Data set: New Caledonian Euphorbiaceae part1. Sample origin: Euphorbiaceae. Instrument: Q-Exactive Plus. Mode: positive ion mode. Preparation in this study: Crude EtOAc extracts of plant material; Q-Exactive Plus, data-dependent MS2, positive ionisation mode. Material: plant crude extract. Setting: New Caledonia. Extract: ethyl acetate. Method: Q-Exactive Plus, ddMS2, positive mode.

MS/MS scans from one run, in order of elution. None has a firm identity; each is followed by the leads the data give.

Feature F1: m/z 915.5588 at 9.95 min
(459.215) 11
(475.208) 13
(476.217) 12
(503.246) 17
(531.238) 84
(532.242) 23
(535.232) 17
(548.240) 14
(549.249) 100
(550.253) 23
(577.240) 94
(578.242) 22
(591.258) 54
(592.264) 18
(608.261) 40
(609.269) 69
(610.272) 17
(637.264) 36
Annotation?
No annotation.

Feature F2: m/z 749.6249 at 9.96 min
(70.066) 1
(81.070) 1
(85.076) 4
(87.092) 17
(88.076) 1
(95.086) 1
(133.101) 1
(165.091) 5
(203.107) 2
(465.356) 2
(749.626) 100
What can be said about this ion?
Fragments with one fitting formula: 87.092 C4H11N2+, 85.076 C4H9N2+, 70.066 C4H8N+.

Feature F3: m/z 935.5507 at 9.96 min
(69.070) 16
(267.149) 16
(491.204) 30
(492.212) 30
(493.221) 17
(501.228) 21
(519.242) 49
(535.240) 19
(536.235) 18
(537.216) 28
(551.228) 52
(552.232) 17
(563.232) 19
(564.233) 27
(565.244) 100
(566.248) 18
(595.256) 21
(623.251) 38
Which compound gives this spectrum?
Fragments with one fitting formula: 69.070 C5H9+.

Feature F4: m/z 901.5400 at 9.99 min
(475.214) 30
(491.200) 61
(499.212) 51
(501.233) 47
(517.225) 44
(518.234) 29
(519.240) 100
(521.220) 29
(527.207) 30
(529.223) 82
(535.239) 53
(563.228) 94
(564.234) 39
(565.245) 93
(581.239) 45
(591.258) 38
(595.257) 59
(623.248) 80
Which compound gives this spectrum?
Unknown.

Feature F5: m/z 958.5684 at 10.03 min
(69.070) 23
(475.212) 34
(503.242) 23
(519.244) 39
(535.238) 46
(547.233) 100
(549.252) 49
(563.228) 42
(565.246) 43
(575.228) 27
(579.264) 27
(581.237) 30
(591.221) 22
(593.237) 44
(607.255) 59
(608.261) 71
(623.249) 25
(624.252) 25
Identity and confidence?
Fragments with one fitting formula: 69.070 C5H9+.

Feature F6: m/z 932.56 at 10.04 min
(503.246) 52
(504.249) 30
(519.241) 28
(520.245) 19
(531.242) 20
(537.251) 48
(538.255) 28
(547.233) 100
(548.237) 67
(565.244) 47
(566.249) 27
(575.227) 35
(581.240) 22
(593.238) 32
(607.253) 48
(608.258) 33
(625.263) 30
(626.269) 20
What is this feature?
No confident match or formula.

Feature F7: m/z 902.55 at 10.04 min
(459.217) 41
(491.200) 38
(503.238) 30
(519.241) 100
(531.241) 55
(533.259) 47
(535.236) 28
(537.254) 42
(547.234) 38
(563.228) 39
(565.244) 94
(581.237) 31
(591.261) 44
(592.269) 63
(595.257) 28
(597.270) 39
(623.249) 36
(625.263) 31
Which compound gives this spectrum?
Best ion formula, uncertain: C55H73N4O7+. What was isolated is the M+1 isotope of that ion.

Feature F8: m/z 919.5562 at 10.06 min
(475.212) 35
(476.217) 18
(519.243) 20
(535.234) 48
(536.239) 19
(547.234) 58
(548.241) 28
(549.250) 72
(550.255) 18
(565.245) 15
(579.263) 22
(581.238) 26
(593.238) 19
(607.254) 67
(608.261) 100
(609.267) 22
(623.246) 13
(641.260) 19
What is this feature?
No annotation.

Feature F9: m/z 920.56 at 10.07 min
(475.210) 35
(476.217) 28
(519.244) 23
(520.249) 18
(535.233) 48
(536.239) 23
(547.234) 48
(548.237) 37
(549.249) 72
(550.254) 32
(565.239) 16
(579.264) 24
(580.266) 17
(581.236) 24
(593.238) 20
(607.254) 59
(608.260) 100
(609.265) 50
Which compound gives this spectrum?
C55H75N4O8+; most likely C55H74N4O8 as [M+H]+. No structure assigned. What was isolated is the M+1 isotope of that ion.

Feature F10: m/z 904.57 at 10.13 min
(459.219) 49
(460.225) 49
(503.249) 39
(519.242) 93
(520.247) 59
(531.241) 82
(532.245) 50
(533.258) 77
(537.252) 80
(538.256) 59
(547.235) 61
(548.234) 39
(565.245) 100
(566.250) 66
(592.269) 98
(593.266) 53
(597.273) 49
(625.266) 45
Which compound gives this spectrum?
Best ion formula, uncertain: C55H75N4O7+. What was isolated is the M+1 isotope of that ion.

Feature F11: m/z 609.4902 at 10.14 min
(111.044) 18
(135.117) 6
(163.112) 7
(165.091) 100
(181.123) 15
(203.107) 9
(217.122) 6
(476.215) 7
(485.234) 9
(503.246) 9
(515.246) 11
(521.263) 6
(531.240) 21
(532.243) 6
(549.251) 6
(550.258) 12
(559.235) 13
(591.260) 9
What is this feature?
Fragments with one fitting formula: 135.117 C10H15+, 111.044 C6H7O2+.

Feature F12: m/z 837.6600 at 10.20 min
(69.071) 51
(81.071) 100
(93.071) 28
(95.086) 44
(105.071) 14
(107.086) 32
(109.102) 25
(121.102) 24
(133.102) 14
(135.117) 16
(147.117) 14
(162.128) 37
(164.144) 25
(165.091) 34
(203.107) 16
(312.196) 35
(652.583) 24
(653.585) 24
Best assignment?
Fragments with one fitting formula: 164.144 C11H18N+, 162.128 C11H16N+, 147.117 C11H15+, 135.117 C10H15+, 133.102 C10H13+, 121.102 C9H13+, 109.102 C8H13+, 107.086 C8H11+, 105.071 C8H9+, 95.086 C7H11+, 93.071 C7H9+, 81.071 C6H9+, 69.071 C5H9+.

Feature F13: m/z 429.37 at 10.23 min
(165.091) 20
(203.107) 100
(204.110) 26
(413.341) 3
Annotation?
Unknown.

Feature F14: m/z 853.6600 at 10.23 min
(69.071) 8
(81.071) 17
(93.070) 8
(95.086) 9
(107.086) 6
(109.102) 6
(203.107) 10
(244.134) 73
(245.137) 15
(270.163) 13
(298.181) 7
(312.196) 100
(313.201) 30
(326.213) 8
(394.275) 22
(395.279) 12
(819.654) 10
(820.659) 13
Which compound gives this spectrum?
Fragments with one fitting formula: 109.102 C8H13+, 107.086 C8H11+, 95.086 C7H11+, 93.070 C7H9+, 81.071 C6H9+, 69.071 C5H9+.

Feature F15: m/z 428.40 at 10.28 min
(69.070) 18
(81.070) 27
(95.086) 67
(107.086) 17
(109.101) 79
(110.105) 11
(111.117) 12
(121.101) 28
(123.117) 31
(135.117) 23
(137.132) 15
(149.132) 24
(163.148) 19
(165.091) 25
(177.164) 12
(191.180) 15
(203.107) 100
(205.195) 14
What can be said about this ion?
Fragments with one fitting formula: 163.148 C12H19+, 149.132 C11H17+, 137.132 C10H17+, 135.117 C10H15+, 123.117 C9H15+, 121.101 C9H13+, 111.117 C8H15+, 109.101 C8H13+, 107.086 C8H11+, 95.086 C7H11+, 81.070 C6H9+, 69.070 C5H9+.

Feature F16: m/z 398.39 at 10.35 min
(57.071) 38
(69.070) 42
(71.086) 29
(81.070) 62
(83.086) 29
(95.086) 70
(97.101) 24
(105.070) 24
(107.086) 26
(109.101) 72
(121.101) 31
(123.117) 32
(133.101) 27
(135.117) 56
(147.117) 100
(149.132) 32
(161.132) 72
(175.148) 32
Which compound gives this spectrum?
Fragments with one fitting formula: 161.132 C12H17+, 149.132 C11H17+, 147.117 C11H15+, 135.117 C10H15+, 133.101 C10H13+, 123.117 C9H15+, 121.101 C9H13+, 109.101 C8H13+, 107.086 C8H11+, 105.070 C8H9+, 97.101 C7H13+, 95.086 C7H11+, 83.086 C6H11+, 81.070 C6H9+, 71.086 C5H11+, 69.070 C5H9+, 57.071 C4H9+.

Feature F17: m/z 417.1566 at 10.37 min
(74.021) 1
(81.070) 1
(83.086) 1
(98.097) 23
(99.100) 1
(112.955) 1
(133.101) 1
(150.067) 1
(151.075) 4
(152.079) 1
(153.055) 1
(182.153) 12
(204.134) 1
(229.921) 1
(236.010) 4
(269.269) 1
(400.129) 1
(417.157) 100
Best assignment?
Fragments with one fitting formula: 98.097 C6H12N+, 81.070 C6H9+.

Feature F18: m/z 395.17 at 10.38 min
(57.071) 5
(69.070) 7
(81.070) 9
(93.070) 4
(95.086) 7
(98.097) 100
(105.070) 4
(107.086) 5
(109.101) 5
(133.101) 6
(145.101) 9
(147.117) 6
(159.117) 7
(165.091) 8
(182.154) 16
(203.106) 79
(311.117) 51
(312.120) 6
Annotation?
Fragments with one fitting formula: 159.117 C12H15+, 147.117 C11H15+, 145.101 C11H13+, 133.101 C10H13+, 107.086 C8H11+, 98.097 C6H12N+, 95.086 C7H11+, 81.070 C6H9+, 69.070 C5H9+, 57.071 C4H9+.

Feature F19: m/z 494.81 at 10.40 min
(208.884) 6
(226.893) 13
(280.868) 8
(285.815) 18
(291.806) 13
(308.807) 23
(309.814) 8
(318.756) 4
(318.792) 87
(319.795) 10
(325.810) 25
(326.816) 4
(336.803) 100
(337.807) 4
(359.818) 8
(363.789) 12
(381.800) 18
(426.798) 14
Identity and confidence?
Reads as inorganic or metal-containing ion.

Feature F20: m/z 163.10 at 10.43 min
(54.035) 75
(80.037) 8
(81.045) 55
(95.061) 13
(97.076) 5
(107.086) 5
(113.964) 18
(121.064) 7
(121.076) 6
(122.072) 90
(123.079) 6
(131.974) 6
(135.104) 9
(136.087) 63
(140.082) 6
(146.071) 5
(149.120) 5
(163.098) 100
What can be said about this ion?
Fragments with one fitting formula: 121.076 C7H9N2+, 107.086 C8H11+, 95.061 C5H7N2+, 81.045 C4H5N2+, 54.035 C3H4N+.

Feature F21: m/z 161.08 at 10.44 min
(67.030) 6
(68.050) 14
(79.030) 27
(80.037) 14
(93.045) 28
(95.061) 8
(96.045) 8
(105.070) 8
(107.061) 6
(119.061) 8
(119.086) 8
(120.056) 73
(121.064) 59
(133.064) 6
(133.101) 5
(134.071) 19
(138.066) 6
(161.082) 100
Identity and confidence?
Fragments with one fitting formula: 107.061 C6H7N2+, 96.045 C5H6NO+, 95.061 C5H7N2+, 93.045 C5H5N2+, 79.030 C4H3N2+, 68.050 C4H6N+, 67.030 C3H3N2+.

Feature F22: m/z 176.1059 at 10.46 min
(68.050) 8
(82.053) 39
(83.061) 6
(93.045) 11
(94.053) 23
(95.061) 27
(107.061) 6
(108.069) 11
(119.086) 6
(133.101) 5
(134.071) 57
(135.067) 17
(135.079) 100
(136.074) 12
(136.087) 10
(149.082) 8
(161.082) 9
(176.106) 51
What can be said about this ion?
Fragments with one fitting formula: 136.087 C7H10N3+, 133.101 C10H13+, 119.086 C9H11+, 107.061 C6H7N2+, 68.050 C4H6N+.

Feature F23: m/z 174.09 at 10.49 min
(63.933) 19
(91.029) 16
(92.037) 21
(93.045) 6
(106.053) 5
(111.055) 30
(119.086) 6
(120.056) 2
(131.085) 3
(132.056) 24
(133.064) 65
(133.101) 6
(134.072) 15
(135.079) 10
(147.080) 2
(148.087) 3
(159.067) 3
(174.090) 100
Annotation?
Fragments with one fitting formula: 132.056 C7H6N3+, 119.086 C9H11+.

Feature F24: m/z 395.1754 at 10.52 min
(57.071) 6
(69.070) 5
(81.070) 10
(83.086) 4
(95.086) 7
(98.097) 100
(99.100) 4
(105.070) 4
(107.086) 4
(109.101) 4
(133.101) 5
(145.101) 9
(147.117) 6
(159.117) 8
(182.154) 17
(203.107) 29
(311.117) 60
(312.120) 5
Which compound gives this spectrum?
Fragments with one fitting formula: 159.117 C12H15+, 147.117 C11H15+, 145.101 C11H13+, 98.097 C6H12N+, 95.086 C7H11+, 81.070 C6H9+, 69.070 C5H9+, 57.071 C4H9+.

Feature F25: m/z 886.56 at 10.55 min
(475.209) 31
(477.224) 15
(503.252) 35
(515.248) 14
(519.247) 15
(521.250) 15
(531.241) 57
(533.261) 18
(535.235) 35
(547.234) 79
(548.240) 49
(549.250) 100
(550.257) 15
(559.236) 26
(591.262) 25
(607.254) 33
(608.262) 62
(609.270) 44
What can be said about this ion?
No annotation.
